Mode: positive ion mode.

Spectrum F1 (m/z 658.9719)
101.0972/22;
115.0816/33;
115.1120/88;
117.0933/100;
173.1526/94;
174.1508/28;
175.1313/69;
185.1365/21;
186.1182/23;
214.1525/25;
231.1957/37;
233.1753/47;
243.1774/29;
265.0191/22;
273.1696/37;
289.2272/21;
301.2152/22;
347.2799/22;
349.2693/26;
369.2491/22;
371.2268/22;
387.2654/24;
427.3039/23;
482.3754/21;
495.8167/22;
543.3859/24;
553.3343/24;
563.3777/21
Fragments with one fitting formula: 174.1508 C9H20NO2+. No confident formula. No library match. Retention 9.0 min.

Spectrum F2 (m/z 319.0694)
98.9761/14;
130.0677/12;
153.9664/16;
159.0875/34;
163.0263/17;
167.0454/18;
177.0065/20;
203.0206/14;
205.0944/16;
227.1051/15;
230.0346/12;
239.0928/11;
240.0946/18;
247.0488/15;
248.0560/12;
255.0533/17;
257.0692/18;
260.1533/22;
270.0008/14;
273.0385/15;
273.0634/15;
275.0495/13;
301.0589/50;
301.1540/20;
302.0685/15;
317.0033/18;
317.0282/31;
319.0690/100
Neutral losses: H2O to 301.0589, CH2O2 to 273.0634, CH2O2 + H2O to 255.0533. No confident formula. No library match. Retention 2.8 min.

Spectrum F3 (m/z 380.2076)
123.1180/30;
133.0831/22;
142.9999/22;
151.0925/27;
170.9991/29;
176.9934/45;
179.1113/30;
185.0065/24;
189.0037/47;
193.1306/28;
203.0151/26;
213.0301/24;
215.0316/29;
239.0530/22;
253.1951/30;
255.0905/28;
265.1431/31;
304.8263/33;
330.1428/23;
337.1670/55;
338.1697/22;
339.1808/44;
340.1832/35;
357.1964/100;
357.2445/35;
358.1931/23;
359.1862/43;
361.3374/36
Fragments with one fitting formula: 123.1180 C9H15+. No confident formula. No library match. Retention 7.7 min.

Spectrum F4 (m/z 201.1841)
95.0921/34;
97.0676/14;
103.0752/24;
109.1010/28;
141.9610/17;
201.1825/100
Likely formula C12H24O2 ([M+H]+, ion C12H25O2+). Retention 5.2 min.

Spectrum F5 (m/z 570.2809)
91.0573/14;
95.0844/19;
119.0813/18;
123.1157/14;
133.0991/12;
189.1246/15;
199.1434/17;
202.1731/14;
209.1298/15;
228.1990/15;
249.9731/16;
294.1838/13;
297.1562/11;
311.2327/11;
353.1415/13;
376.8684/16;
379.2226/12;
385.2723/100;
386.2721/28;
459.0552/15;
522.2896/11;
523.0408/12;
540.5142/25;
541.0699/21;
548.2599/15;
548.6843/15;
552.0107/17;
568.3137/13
The ion is C28H45NO9P+. This scan alone may not settle the call. Retention 5.6 min.

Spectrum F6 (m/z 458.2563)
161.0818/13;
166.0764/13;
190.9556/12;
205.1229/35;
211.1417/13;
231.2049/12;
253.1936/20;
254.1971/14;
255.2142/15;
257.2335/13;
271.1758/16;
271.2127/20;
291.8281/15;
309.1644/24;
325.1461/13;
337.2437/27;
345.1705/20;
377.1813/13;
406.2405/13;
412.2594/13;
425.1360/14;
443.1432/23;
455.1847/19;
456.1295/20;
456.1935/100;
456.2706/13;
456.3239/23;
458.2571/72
Best ion formula, uncertain: C23H40NO6S+. Another ion of the same compound would help confirm this. Retention 4.1 min.

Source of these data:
Source: Homo sapiens
Mass spectrometer: maXis
Material: skin swab, armpit
Clinical group: healthy
Method: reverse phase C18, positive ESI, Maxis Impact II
Time: Week 6
Title: Lululemon clothes study
